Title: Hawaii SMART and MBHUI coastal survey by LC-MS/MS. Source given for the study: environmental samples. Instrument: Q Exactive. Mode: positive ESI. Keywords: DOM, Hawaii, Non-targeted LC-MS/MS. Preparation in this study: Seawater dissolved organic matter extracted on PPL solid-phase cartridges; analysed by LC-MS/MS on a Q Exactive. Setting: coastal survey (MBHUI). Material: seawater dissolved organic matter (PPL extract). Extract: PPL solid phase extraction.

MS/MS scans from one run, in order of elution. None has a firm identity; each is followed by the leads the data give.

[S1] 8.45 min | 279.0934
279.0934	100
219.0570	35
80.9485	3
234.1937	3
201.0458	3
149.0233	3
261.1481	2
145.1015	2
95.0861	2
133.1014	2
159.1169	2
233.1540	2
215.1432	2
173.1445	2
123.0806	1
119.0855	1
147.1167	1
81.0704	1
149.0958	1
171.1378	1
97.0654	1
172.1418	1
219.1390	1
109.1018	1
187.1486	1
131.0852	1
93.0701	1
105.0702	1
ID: Tentative composition C18H16OP+. This scan alone may not settle the call.

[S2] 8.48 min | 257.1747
257.1754	100 [C14H25O4+ precursor]
175.1482	94 [C13H19+ loss of CH6O4]
119.0858	56 [C9H11+ loss of C5H14O4]
95.0861	50 [C7H11+ loss of C7H14O4]
109.1015	47 [C8H13+ loss of C6H12O4]
221.1536	46 [C14H21O2+ loss of 2 H2O]
193.1590	40 [C13H21O+ loss of CH2O2 + H2O]
133.1013	35 [C10H13+ loss of C4H12O4]
137.0962	34 [C9H13O+ loss of C5H12O3]
81.0705	33 [C6H9+ loss of C8H16O4]
239.1649	31 [C14H23O3+ loss of H2O]
85.0654	28 [C5H9O+ loss of C9H16O3]
93.0705	27 [C7H9+ loss of C7H16O4]
185.1326	26 [C14H17+ loss of H8O4]
105.0704	24 [C8H9+ loss of C6H16O4]
203.1432	24 [C14H19O+ loss of 3 H2O]
147.1174	23 [C11H15+ loss of C3H10O4]
91.0548	23 [C7H7+ loss of C7H18O4]
95.0498	18 [C6H7O+ loss of C8H18O3]
121.1015	18 [C9H13+ loss of C5H12O4]
123.0807	17 [C8H11O+ loss of C6H14O3]
83.0862	16 [C6H11+ loss of C8H14O4]
107.0859	16 [C8H11+ loss of C6H14O4]
161.1322	15 [C12H17+ loss of C2H8O4]
113.0598	14 [C6H9O2+ loss of C8H16O2]
79.0550	13 [C6H7+ loss of C8H18O4]
111.0808	13 [C7H11O+ loss of C7H14O3]
225.1487	13 [C13H21O3+ loss of CH4O]
ID: A weak lead: FA 14:2;O2, C14H24O4, [M+H]+.

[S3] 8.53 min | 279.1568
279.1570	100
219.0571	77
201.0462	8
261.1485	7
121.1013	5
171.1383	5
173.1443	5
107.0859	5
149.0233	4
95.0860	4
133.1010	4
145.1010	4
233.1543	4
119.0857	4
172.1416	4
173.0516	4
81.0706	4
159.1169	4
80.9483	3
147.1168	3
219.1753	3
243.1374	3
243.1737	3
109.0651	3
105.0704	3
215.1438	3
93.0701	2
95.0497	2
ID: Composition C14H24NaO4+; not identified further. This ion alone may not settle the call.

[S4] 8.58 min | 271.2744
240.2322	100 [C15H30NO+ loss of CH5N]
271.2740	21 [C16H35N2O+ precursor]
254.2478	14 [C16H32NO+ loss of NH3]
95.0860	4 [C7H11+ loss of C9H24N2O]
109.1016	3
183.1748	2
81.0704	2
83.0867	1
ID: Tentatively N-[3-(methylamino)propyl]dodecanamide, CCCCCCCCCCCC(=O)NCCCNC or a related isomer (C16H34N2O, [M+H]+).
Candidates for C16H34N2O [M+H]+, with the chance of each: 67% N-[3-(methylamino)propyl]dodecanamide, CCCCCCCCCCCC(=O)NCCCNC; 33% none of these

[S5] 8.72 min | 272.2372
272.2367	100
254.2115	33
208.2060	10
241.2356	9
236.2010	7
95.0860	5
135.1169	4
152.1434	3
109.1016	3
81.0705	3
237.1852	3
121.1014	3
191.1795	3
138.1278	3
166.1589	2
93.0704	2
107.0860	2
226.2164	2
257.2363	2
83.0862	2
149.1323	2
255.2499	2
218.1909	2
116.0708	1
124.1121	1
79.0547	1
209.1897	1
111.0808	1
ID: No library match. Formula: undetermined. By mass alone: 166.1589 C11H20N+, 152.1434 C10H18N+, 138.1278 C9H16N+, 135.1169 C10H15+, 121.1014 C9H13+, 109.1016 C8H13+, 107.0860 C8H11+, 95.0860 C7H11+, 93.0704 C7H9+, 81.0705 C6H9+.

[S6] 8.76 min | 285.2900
240.2323	100 [C15H30NO+ loss of C2H7N]
285.2899	33 [C17H37N2O+ precursor]
95.0862	3
183.1745	2
109.1016	2
86.0971	1
81.0705	1
267.1953	1
ID: [M+H]+ of C17H36N2O; probably N-[3-(Dimethylamino)propyl]dodecanamide, CCCCCCCCCCCC(=O)NCCCN(C)C or a near isomer. Class: Fatty Acyls.
Candidates for C17H36N2O [M+H]+, with the chance of each: 89% N-[3-(Dimethylamino)propyl]dodecanamide, CCCCCCCCCCCC(=O)NCCCN(C)C; 11% none of these

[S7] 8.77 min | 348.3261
348.3268	100 [C23H42NO+ precursor]
91.0548	43 [C7H7+]
256.2636	23 [C16H34NO+ loss of C7H8]
130.0865	19
84.0814	10 [C5H10N+]
113.0600	6
331.1910	4
330.2831	3
81.0705	2 [C6H9+]
225.0440	2
95.0862	2 [C7H11+]
307.0482	2
313.1794	2
119.0857	2
251.0250	2
83.0864	1
105.0701	1
313.0437	1
136.1131	1
93.0706	1
331.1550	1
109.1012	1
213.1112	1
141.0912	1
157.1016	1
145.1009	1
99.0448	1
121.1023	1
ID: Ion C23H42NO+, likely [M]+ of C23H42NO; structure open. Class: Benzene and substituted derivatives.
Candidates for C23H42NO [M]+, with the chance of each: 11% CCCCCCCCCCCCC(O)C[N+](C)(C)Cc1ccccc1 (in silico); 89% none of these

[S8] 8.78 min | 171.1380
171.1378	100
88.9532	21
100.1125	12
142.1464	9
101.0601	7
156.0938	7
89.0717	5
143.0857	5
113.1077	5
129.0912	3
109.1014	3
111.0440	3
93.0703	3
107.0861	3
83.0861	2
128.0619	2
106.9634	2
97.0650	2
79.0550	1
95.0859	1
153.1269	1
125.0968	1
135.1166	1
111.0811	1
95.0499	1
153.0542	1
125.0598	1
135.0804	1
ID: Ion C10H19O2+, likely [M+H]+ of C10H18O2; structure open.

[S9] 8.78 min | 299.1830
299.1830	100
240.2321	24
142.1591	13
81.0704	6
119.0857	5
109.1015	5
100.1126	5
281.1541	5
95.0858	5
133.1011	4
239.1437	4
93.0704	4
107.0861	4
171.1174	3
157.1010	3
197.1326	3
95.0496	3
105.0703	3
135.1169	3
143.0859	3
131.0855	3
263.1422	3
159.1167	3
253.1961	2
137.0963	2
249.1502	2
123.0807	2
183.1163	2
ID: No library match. Formula: undetermined. By mass alone: 171.1174 C13H15+, 143.0859 C11H11+, 142.1591 C9H20N+, 135.1169 C10H15+, 133.1011 C10H13+, 131.0855 C10H11+, 119.0857 C9H11+, 109.1015 C8H13+, 107.0861 C8H11+, 105.0703 C8H9+, 100.1126 C6H14N+, 95.0858 C7H11+, 95.0496 C6H7O+, 93.0704 C7H9+, 81.0704 C6H9+.

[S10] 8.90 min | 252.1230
196.0606	100 [C9H10NO4+ loss of C4H8]
224.0919	89 [C11H14NO4+ loss of C2H4]
252.1232	85 [C13H18NO4+ precursor]
178.0499	5 [C9H8NO3+ loss of C4H10O]
210.0771	1
80.9488	1
150.0544	1
206.1624	1
ID: Likely CCOC(=O)c1cc(C(=O)OCC)c(C)nc1C (C13H17NO4, [M+H]+). Class: Pyridines and derivatives.
Candidates for C13H17NO4 [M+H]+, with the chance of each: 73% CCOC(=O)c1cc(C(=O)OCC)c(C)nc1C; 8% diethyl 2-ethylpyridine-3,5-dicarboxylate, CCOC(=O)c1cnc(CC)c(C(=O)OCC)c1; 19% none of these

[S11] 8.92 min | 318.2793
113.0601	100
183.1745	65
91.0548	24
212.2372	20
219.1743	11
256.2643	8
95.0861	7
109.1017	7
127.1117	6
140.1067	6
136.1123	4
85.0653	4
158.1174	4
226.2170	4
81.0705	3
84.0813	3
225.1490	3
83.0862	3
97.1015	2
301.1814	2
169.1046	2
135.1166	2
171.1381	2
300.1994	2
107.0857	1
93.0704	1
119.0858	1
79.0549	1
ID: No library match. Formula: undetermined. By mass alone: 127.1117 C8H15O+, 113.0601 C6H9O2+, 109.1017 C8H13+, 95.0861 C7H11+, 91.0548 C7H7+. Possible markers: 91.0548 (benzyl or tropylium).

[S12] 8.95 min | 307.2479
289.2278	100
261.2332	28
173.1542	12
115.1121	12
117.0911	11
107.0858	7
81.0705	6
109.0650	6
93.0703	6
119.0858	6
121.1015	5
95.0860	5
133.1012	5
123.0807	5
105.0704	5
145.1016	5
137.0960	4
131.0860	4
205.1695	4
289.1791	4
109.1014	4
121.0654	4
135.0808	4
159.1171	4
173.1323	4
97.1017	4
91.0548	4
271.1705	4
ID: Composition C16H35O5+; not identified further. This scan alone may not settle the call.

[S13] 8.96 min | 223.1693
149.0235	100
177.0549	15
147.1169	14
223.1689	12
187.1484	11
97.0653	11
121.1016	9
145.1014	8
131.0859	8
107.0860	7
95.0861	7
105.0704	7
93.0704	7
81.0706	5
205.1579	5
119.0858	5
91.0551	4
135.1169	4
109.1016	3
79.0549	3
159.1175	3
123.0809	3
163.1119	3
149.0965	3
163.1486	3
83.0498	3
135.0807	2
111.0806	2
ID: Composition C14H23O2+; not identified further. Much of the strong signal is not assigned to this ion.

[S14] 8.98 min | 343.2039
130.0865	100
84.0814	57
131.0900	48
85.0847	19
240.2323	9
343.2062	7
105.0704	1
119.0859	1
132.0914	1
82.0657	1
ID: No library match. Formula: undetermined. By mass alone: 130.0865 C6H12NO2+, 84.0814 C5H10N+. Possible markers: 84.0814 (lysine or pipecolate immonium).

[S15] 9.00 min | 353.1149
103.0759	100 [C5H11O2+]
251.0468	18 [C12H12O4P+ loss of C5H10O2]
95.0861	2
93.0705	2
149.0965	2
95.0496	2
233.0367	2
119.0858	1
121.1017	1
277.0634	1
131.0863	1
81.0703	1
145.1016	1
153.0705	1
ID: Ion C17H22O6P+, likely [M+H]+ of C17H21O6P; structure open. Class: Organic phosphoric acids and derivatives.
Candidates for C17H21O6P [M+H]+, with the chance of each: 18% COCCOCCOP(=O)(Oc1ccccc1)Oc1ccccc1 (in silico); 82% none of these
